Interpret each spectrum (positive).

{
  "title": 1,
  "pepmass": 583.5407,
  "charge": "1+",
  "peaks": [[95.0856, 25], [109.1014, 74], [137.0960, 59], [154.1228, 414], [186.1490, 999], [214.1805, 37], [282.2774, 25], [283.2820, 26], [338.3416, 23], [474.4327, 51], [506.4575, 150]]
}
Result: Ranked ion formulas (unconfirmed): C35H71N2O4+ 0.69. Assuming C35H71N2O4+: fragment formulas: 506.4575 C32H60NO3+, 186.1490 C10H20NO2+, 154.1228 C9H16NO+, 137.0960 C9H13O+, 109.1014 C8H13+. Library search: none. RT = 11.6 min

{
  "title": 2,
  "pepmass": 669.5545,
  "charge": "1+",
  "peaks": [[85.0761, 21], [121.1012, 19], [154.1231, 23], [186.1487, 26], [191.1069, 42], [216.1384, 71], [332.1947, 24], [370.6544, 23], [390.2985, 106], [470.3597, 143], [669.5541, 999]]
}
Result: No confident formula. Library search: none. RT = 11.4 min

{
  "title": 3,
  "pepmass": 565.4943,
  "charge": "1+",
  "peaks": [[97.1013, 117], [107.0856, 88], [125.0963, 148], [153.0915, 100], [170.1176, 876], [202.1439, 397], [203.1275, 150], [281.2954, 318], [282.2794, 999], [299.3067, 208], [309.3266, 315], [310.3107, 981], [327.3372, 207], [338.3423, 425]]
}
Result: Tentative composition C34H65N2O4+. Confidence 0.78. RT = 11.5 min.
Assigned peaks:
  m/z 338.3423 C22H44NO+
  m/z 327.3372 C20H43N2O+
  m/z 310.3107 C20H40NO+
  m/z 309.3266 C20H41N2+
  m/z 299.3067 C18H39N2O+
  m/z 282.2794 C18H36NO+
  m/z 281.2954 C18H37N2+
  m/z 203.1275 C10H19O4+
  m/z 202.1439 C10H20NO3+
  m/z 170.1176 C9H16NO2+
  m/z 153.0915 C9H13O2+
  m/z 125.0963 C8H13O+
  m/z 107.0856 C8H11+
  m/z 97.1013 C7H13+

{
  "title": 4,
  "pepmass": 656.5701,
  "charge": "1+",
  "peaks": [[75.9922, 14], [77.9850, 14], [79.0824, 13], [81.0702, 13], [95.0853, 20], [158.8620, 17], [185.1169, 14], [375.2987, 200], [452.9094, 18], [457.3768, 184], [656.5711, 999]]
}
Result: No confident formula. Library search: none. RT = 11.0 min

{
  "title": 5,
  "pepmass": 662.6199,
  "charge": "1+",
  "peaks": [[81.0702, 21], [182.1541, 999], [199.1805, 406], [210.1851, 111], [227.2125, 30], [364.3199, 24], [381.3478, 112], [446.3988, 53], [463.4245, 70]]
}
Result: Ranked ion formulas (unconfirmed): C41H80N3O3+ 0.38. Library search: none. RT = 11.7 min

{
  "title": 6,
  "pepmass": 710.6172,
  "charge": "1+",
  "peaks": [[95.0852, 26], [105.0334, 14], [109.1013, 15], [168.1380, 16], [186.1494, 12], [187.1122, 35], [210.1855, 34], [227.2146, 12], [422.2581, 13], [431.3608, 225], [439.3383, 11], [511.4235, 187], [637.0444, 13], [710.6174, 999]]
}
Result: No confident formula. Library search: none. RT = 11.5 min

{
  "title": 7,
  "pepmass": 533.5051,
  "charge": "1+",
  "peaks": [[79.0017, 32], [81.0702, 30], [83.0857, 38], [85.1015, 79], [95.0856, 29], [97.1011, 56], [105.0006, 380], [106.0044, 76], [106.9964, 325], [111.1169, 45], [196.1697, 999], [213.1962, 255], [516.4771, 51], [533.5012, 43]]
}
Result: No confident formula. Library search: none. RT = 11.3 min

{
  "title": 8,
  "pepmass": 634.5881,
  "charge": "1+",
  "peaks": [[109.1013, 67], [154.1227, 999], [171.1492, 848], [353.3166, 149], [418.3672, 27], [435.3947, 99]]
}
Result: Ranked ion formulas (unconfirmed): C39H76N3O3+ 0.41. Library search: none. RT = 11.0 min

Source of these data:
MS platform: Q Exactive
Run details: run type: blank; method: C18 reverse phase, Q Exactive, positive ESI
Study: Lab ETNP 2017 and 2018
